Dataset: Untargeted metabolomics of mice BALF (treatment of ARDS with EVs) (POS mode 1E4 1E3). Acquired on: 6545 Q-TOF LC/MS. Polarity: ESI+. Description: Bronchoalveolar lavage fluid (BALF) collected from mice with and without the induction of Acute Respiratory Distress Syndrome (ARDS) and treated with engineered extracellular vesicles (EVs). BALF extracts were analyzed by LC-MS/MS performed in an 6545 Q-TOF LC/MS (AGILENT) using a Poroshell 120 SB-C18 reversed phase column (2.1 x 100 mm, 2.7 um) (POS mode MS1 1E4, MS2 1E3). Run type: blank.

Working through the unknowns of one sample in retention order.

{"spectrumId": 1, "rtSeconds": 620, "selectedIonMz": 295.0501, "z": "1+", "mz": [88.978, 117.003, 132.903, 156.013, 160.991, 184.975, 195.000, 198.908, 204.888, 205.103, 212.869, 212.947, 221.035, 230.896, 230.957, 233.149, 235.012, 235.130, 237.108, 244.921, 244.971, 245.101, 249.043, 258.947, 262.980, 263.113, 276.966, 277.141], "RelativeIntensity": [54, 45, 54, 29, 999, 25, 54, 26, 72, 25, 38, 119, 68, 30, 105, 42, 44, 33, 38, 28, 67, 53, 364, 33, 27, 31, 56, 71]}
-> Mass differences fit CH2O2 to 249.043. Ranked ion formulas (unconfirmed): C11H11N4O4S+ (score 0.11, explains 39%).

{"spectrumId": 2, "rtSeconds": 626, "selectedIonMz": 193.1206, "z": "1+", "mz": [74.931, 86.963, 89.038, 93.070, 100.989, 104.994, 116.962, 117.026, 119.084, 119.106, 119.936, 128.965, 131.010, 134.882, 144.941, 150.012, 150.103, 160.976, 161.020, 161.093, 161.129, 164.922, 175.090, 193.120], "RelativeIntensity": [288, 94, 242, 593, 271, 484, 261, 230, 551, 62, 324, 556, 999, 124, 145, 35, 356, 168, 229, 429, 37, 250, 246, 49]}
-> Mass differences fit CH4O to 161.093.

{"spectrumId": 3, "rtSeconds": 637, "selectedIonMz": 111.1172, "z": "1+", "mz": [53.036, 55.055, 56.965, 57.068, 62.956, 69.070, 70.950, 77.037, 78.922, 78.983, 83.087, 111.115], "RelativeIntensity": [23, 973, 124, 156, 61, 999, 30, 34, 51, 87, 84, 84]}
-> C8H15+; most likely C8H16O as [M+H-H2O]+. No structure assigned. This scan alone may not settle the call.
Fragment ions: 111.115 C8H15+ (precursor) | 83.087 C6H11+ (C2H4 lost) | 69.070 C5H9+ (C3H6 lost) | 55.055 C4H7+ (C4H8 lost)

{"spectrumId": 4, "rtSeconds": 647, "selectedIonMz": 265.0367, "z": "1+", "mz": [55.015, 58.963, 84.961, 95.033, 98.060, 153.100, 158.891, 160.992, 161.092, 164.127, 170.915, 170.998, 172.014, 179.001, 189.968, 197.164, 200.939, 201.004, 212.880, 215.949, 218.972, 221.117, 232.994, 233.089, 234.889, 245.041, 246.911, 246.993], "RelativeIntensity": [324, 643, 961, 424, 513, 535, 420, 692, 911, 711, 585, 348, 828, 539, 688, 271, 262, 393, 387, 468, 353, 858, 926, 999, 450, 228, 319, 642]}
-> Unassigned.

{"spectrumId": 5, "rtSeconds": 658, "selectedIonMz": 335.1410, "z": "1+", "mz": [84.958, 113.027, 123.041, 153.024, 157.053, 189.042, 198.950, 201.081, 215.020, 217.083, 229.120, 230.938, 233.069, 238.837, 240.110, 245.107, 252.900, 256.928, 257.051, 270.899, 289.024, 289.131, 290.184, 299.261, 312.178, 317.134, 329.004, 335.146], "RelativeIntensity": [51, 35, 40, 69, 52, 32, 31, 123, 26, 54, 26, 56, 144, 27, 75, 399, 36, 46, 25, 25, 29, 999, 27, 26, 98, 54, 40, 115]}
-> Best ion formula, uncertain: C20H19N2O3+.
Fragment ions: 289.131 C19H17N2O+ (CH2O2 lost) | 245.107 C17H13N2+ (C3H6O3 lost) | 233.069 C15H9N2O+

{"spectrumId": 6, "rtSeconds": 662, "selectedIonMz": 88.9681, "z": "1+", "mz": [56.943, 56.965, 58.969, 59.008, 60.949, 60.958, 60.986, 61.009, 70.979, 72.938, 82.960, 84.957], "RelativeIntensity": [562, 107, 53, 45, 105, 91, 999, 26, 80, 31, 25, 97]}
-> Reads as inorganic or metal-containing ion.

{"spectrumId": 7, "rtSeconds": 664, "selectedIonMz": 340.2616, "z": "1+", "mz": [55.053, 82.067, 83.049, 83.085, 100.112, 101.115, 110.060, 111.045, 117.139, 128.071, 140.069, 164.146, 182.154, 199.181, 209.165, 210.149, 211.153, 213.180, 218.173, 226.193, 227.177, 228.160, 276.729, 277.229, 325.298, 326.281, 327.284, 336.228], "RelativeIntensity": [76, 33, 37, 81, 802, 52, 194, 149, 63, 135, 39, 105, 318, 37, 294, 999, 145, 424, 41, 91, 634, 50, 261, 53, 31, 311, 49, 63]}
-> Best ion formula, uncertain: C18H34N3O3+.
Fragment ions: 277.229 C17H29N2O+ (CH5NO2 lost) | 228.160 C12H22NO3+ | 218.173 C11H24NO3+ | 210.149 C12H20NO2+ | 209.165 C12H21N2O+ | 182.154 C11H20NO+ | 128.071 C6H10NO2+ | 117.139 C6H17N2+ | 111.045 C6H7O2+ | 110.060 C6H8NO+ | 100.112 C6H14N+ | 83.085 C6H11+ | 55.053 C4H7+

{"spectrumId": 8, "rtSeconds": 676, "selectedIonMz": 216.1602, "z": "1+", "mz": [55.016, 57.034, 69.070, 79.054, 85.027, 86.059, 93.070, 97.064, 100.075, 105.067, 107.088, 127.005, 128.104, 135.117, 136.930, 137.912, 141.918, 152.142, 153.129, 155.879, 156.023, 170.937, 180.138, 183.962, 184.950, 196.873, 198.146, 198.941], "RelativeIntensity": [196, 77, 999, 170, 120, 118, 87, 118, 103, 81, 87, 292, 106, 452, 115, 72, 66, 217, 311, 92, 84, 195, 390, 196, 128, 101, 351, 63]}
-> C11H22NO3+; most likely C11H21NO3 as [M+H]+. No structure assigned.
Fragment ions: 180.138 C11H18NO+ (2 H2O lost) | 153.129 C10H17O+ (CH5NO2 lost) | 135.117 C10H15+ (CH7NO3 lost) | 100.075 C5H10NO+ | 97.064 C6H9O+ | 93.070 C7H9+ | 86.059 C4H8NO+ | 79.054 C6H7+ | 69.070 C5H9+ | 57.034 C3H5O+ | 55.016 C3H3O+

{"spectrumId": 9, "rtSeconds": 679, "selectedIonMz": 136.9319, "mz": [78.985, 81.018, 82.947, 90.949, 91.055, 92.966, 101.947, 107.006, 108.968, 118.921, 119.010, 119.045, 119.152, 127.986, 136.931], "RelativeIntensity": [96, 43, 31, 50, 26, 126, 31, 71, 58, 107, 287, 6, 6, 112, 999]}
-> Mass differences fit H2O to 118.921.

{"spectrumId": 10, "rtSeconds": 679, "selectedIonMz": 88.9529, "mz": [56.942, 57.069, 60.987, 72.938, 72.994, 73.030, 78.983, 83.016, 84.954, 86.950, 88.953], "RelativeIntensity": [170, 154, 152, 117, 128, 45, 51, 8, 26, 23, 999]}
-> Reads as inorganic or metal-containing ion.

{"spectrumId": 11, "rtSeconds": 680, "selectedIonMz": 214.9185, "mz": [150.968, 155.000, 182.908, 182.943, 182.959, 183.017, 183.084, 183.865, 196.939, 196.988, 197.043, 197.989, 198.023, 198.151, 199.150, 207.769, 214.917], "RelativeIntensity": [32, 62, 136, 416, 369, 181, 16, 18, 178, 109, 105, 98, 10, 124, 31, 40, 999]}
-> Reads as inorganic or metal-containing ion. This scan alone may not settle the call.

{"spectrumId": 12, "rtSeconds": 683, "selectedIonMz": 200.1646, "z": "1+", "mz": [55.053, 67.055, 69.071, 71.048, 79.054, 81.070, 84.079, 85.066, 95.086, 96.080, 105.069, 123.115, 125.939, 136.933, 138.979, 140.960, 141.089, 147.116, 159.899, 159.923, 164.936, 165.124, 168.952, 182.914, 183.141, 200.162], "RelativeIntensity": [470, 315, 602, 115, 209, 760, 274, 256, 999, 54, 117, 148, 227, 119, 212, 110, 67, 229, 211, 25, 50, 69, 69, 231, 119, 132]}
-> C11H22NO2+; most likely C11H21NO2 as [M+H]+. No structure assigned.
Fragment ions: 147.116 C11H15+ (2 H2O + NH3 lost) | 123.115 C9H15+ (C2H7NO2 lost) | 105.069 C8H9+ (C3H13NO2 lost) | 96.080 C6H10N+ | 95.086 C7H11+ | 85.066 C5H9O+ | 84.079 C5H10N+ | 81.070 C6H9+ | 79.054 C6H7+ | 71.048 C4H7O+ | 69.071 C5H9+ | 67.055 C5H7+ | 55.053 C4H7+

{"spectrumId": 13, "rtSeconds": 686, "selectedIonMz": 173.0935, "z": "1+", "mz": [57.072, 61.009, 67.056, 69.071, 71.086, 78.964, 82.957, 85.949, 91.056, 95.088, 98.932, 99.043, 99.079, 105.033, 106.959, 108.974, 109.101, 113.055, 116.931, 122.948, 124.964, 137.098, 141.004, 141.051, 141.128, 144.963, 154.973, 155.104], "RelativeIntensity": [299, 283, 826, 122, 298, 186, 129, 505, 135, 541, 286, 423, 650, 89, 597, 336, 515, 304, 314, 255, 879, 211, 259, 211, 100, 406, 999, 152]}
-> Not annotated.

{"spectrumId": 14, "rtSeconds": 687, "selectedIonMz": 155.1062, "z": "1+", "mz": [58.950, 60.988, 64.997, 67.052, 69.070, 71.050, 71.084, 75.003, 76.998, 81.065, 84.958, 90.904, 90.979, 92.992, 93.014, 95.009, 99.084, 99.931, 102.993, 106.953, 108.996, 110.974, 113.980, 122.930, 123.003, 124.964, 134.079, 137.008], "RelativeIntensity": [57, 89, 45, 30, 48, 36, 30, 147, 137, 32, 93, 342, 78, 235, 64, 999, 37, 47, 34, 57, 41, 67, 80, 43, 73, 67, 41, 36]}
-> Best ion formula, uncertain: C9H15O2+. Much of the strong signal is not assigned to this ion.

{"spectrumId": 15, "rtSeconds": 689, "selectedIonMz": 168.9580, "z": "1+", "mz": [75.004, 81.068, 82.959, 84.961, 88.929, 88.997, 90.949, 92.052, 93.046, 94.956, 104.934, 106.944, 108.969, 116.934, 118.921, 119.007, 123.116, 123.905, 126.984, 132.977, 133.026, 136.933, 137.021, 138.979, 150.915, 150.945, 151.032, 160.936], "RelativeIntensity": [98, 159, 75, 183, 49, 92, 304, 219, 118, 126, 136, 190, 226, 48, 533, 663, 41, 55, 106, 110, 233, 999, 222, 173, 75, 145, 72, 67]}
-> Mass differences fit CH4O to 136.933, C2H2O3 to 94.956.

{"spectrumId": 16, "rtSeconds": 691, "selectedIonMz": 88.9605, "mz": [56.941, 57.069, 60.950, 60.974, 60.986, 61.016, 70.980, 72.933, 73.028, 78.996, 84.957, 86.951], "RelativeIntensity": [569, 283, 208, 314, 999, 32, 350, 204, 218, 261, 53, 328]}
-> Reads as inorganic or metal-containing ion.

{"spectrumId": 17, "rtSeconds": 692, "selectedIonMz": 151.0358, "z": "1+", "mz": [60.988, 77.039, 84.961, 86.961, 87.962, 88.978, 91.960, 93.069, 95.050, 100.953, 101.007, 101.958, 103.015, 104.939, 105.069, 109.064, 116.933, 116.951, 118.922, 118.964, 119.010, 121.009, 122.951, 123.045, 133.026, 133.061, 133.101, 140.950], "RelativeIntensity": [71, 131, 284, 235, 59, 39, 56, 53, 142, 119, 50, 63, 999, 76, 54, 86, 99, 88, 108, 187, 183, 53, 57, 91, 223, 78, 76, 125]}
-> Mass differences fit H2O to 133.026, CH4O to 119.010. Ranked ion formulas (unconfirmed): C3H7N2O5+ (score 0.14, explains 25%).

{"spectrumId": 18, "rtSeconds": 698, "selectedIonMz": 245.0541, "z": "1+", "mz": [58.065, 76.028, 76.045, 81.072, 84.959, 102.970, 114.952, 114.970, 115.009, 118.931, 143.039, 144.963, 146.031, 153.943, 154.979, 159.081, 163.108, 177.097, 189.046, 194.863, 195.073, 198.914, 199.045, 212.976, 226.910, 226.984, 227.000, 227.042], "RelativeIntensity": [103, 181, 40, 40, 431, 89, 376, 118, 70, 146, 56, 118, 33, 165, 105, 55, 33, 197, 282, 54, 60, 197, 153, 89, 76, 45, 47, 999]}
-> Mass differences fit H2O to 227.042.

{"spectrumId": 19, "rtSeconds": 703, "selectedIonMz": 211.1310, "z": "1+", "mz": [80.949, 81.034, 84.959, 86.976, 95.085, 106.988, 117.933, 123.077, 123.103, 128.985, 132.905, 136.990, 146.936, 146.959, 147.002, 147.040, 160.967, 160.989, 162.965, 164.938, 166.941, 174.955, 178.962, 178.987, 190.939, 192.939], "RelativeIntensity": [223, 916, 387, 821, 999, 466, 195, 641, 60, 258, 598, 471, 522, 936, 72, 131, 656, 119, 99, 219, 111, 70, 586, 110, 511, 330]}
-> Best ion formula, uncertain: C10H20NaO3+. This ion alone may not settle the call. Much of the strong signal is not assigned to this ion.
